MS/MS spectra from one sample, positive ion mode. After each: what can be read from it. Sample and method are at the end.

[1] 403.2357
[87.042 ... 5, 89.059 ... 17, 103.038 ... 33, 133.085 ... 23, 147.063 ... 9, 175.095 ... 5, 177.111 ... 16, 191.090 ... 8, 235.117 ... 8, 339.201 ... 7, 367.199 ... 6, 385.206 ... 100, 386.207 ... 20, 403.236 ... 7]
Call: Probably not a sample metabolite as such: magnesium adduct ion, MgC14H36N4O6Na+. Estimated probability 0.73. tR 150 s.

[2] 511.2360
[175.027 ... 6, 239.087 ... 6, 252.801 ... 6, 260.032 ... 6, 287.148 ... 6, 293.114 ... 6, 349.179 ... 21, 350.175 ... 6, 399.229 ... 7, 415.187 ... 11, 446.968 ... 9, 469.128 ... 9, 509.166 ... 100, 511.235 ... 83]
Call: Tentative composition C20H40NaO13+. Another ion of the same compound would help confirm this. Some main peaks are unassigned, so the spectrum may be mixed. tR 135 s.

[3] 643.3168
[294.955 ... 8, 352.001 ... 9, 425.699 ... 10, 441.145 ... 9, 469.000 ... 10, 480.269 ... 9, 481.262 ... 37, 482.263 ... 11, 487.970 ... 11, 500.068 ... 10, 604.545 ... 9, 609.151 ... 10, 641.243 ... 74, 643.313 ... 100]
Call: Tentative composition C26H52NaO16+. This scan alone may not settle the call. tR 154 s.

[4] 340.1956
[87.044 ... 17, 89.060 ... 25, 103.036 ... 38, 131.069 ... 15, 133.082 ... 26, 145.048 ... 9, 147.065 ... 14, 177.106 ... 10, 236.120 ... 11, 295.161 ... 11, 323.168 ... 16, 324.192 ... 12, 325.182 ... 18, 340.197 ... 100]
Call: Tentative composition C14H30NO8+. This scan alone may not settle the call. tR 159 s.

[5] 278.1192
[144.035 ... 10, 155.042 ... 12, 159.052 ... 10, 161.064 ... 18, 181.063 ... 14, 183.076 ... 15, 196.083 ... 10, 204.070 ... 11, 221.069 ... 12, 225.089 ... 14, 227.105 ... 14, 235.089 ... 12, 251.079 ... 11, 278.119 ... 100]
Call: Tentative composition C18H16NO2+. This scan alone may not settle the call. tR 170 s.

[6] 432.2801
[89.059 ... 23 "C4H9O2+ (piece *CCOCCO)", 133.085 ... 30 "C6H13O3+ (piece *CCOCCOCCO)", 177.111 ... 16, 221.137 ... 6 "C10H21O5+ (piece *CCOCCOCCOCCOCCO)", 265.164 ... 2, 327.201 ... 3, 371.227 ... 3, 415.254 ... 100 "C18H39O10+", 416.257 ... 19, 417.259 ... 3, 432.280 ... 40 "C18H42NO10+ precursor"]
Call: [M+NH4]+ of C18H38O10, probably Nonaethylene glycol, OCCOCCOCCOCCOCCOCCOCCOCCOCCO. Estimated probability 0.87. tR 157 s.
Candidates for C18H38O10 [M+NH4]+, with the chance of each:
  0.87 Nonaethylene glycol, OCCOCCOCCOCCOCCOCCOCCOCCOCCO
  0.13 not listed

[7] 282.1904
[79.054 ... 5 "C6H7+", 89.059 ... 38 "C4H9O2+", 133.085 ... 16 "C6H13O3+", 139.012 ... 4, 157.128 ... 5, 163.029 ... 4, 177.110 ... 18, 179.072 ... 4, 207.126 ... 5, 221.141 ... 6, 236.870 ... 5, 265.163 ... 12 "C12H25O6+", 275.913 ... 4, 282.191 ... 100 "C12H28NO6+ precursor"]
Call: Tentative composition C12H28NO6+. Estimated probability 0.69. tR 144 s.
Candidates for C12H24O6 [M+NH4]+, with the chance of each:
  0.30 18-Crown-6, C1COCCOCCOCCOCCOCCO1
  0.70 not listed

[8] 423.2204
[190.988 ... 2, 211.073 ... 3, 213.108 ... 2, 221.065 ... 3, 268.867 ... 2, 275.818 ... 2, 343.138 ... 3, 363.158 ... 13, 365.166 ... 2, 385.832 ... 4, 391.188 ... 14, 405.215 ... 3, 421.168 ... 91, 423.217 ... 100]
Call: Tentative composition C26H32ClN2O+. tR 153 s.

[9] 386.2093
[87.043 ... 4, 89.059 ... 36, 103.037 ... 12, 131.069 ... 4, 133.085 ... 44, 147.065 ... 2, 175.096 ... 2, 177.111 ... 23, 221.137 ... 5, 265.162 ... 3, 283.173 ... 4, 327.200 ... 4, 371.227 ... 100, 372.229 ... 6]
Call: Probably not a sample metabolite as such: magnesium adduct ion, MgC13H34N2O9+. This scan alone may not settle the call. Estimated probability 0.72. tR 151 s.

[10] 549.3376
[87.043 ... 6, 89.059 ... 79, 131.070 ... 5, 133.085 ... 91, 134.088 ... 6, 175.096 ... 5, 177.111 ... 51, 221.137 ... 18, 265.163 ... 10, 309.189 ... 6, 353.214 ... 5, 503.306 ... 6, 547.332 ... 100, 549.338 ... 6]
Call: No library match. Formula: undetermined. By mass alone: 89.059 C4H9O2+, 87.043 C4H7O2+. Often a marker: 89.059 (polyethylene glycol unit); isomers are possible. tR 172 s.

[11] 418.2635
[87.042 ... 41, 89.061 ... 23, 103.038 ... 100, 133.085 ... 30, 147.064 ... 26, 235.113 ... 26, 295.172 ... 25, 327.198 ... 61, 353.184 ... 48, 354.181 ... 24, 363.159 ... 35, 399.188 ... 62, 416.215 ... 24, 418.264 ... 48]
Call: Tentative composition C21H40NO5S+. The call may need more than this one scan. Some main peaks are unassigned, so the spectrum may be mixed. tR 153 s.

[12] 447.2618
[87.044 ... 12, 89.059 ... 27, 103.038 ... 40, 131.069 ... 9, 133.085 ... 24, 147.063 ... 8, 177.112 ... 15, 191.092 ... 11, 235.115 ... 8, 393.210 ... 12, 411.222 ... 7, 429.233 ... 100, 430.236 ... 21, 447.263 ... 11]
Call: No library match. Formula: undetermined. By mass alone: 103.038 C4H7O3+, 89.059 C4H9O2+, 87.044 C4H7O2+. Often a marker: 89.059 (polyethylene glycol unit); isomers are possible. tR 157 s.

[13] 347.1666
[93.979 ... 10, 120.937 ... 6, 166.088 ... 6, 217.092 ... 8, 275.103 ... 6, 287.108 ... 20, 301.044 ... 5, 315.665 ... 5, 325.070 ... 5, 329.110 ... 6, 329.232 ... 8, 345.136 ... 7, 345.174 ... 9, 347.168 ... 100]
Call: Composition C14H28NaO8+; not identified further. Another ion of the same compound would help confirm this. tR 160 s.

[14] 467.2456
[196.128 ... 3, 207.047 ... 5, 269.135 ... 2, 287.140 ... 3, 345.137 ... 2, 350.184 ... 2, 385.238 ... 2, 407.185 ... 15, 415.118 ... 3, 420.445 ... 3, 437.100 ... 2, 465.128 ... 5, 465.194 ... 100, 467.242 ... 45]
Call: Tentative composition C19H40NaO11+. Another ion of the same compound would help confirm this. Some main peaks are unassigned, so the spectrum may be mixed. tR 160 s.

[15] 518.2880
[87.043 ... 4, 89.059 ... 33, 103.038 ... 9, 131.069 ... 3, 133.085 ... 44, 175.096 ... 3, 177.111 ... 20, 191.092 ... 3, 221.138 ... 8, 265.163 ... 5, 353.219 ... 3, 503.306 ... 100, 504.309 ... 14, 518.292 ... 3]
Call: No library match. Formula: undetermined. By mass alone: 103.038 C4H7O3+, 89.059 C4H9O2+. Often a marker: 89.059 (polyethylene glycol unit); isomers are possible. tR 169 s.

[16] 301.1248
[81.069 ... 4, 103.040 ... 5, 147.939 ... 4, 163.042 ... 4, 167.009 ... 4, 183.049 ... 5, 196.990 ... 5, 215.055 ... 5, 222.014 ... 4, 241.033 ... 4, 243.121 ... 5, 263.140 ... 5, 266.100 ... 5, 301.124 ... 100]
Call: Tentative composition C12H22NaO7+. Another ion of the same compound would help confirm this. tR 147 s.

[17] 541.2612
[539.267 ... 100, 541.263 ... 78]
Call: Tentative composition C22H46KO12+. Another ion of the same compound would help confirm this. tR 167 s.

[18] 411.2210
[75.043 ... 10, 89.059 ... 100 "C4H9O2+", 91.075 ... 10 "C4H11O2+", 103.038 ... 21 "C4H7O3+", 104.046 ... 8, 133.084 ... 53, 147.062 ... 12, 177.091 ... 10 "C11H13O2+", 221.141 ... 10, 235.127 ... 8, 259.101 ... 9 "C8H19O9+", 271.061 ... 10, 306.943 ... 11, 408.185 ... 8]
Call: Tentative composition C18H35O10+. Estimated probability 0.57. tR 154 s.

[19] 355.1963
[87.043 ... 18 "C4H7O2+", 89.059 ... 25 "C4H9O2+", 103.037 ... 10, 117.054 ... 100 "C5H9O3+", 131.072 ... 7, 133.085 ... 27 "C6H13O3+", 135.092 ... 6, 161.079 ... 11, 177.112 ... 23, 205.104 ... 10, 240.108 ... 7, 337.154 ... 7, 341.221 ... 7, 355.196 ... 20 "C15H31O9+ precursor"]
Call: Likely formula C15H30O9 ([M+H]+, ion C15H31O9+). Class: Carboxylic acids and derivatives. Estimated probability 0.79. tR 160 s.
Candidates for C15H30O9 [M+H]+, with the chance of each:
  0.38 O=C(O)CCOCCOCCOCCOCCOCCOCCO
  0.12 COC(=O)COCCOCCOCCOCCOCCOCCO
  0.11 COCC(=O)OCCOCCOCCOCCOCCOCCO
  0.39 not listed

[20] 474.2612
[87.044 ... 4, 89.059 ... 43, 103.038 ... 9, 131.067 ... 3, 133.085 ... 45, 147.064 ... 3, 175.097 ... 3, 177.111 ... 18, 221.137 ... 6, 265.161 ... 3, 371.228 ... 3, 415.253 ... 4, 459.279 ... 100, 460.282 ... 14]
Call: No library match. Formula: undetermined. By mass alone: 103.038 C4H7O3+, 89.059 C4H9O2+. Often a marker: 89.059 (polyethylene glycol unit); isomers are possible. tR 164 s.

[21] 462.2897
[87.043 ... 5 "C4H7O2+", 89.059 ... 91 "C4H9O2+", 90.062 ... 10, 131.069 ... 7, 133.085 ... 100 "C6H13O3+", 134.090 ... 14, 175.097 ... 5 "C8H15O4+", 177.111 ... 40, 178.114 ... 9, 221.137 ... 11 "C10H21O5+", 222.140 ... 7, 265.162 ... 4, 459.278 ... 47, 460.283 ... 36]
Call: Likely formula C19H40O11 ([M+NH4]+, ion C19H44NO11+). This scan alone may not settle the call. Estimated probability 0.87. tR 161 s.
Candidates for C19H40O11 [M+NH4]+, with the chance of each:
  0.23 OCCOCCOCCOCCOCCOCCOCCOCCOCCOCO
  0.03 COC(O)COCCOCCOCCOCCOCCOCCOCCOCCO
  0.74 not listed

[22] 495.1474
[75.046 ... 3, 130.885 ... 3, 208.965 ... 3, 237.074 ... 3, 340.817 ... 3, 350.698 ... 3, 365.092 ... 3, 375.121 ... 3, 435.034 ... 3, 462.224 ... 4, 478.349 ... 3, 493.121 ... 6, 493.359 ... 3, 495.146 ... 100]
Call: Tentative composition C21H28NaO12+. tR 136 s.

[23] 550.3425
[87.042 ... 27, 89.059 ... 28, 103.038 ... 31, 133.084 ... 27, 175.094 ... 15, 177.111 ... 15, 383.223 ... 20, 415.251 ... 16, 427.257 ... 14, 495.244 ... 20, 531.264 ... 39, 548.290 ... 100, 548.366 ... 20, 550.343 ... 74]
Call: Tentative composition C23H52NO13+. This scan alone may not settle the call. Some main peaks are unassigned, so the spectrum may be mixed. tR 170 s.

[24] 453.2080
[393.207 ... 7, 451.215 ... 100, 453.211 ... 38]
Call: Tentative composition C18H38KO10+. Another ion of the same compound would help confirm this. Some main peaks are unassigned, so the spectrum may be mixed. tR 156 s.

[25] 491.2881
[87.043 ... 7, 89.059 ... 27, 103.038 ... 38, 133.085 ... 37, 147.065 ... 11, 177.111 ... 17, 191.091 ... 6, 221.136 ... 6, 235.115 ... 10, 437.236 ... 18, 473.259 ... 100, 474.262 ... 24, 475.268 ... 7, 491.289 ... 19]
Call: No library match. Formula: undetermined. By mass alone: 103.038 C4H7O3+, 89.059 C4H9O2+. Often a marker: 89.059 (polyethylene glycol unit); isomers are possible. tR 163 s.

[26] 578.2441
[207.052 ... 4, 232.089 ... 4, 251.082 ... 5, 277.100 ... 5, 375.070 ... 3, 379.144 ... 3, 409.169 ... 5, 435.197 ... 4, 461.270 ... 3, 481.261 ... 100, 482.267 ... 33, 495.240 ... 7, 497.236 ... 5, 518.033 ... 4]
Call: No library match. Ranked ion formulas (unconfirmed): C30H41KN3O4S+, score 0.60. The first would be C30H41N3O4S as [M+K]+. If C30H41KN3O4S+: fragment formulas: 481.261 C30H38KN2O+, 207.052 C8H12KN2O2+. tR 153 s.

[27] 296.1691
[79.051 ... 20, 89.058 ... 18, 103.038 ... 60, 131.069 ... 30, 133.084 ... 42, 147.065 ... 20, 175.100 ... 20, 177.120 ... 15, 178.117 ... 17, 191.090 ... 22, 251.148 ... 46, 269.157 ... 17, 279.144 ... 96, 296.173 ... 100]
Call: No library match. Ranked ion formulas (unconfirmed): C12H26NO7+, score 0.52. The first would be C12H22O7 as [M+NH4]+. If C12H26NO7+: peaks explained: 279.144 C12H23O7+, 251.148 C11H23O6+, 191.090 C8H15O5+, 147.065 C6H11O4+, 131.069 C6H11O3+, 103.038 C4H7O3+. Losses from the precursor: HCN to 269.157, CH3NO to 251.148. tR 144 s.

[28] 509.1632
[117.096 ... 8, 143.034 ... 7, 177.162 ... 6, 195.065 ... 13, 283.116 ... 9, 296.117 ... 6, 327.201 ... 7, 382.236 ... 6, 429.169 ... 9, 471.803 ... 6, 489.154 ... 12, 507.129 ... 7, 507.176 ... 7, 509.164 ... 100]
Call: Tentative composition C22H30NaO12+. This scan alone may not settle the call. tR 137 s.

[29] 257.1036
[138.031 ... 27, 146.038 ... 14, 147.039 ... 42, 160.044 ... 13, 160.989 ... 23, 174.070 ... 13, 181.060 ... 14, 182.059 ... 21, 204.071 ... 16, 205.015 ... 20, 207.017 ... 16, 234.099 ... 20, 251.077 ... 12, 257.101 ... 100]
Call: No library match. Formula: undetermined. tR 162 s.

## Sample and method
Sample origin: Homo sapiens
Instrument: maXis
Study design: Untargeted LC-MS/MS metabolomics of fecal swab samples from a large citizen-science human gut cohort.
Material: feces
Extract: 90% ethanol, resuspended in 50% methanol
Project: AmericanGut3K dataset
MassIVE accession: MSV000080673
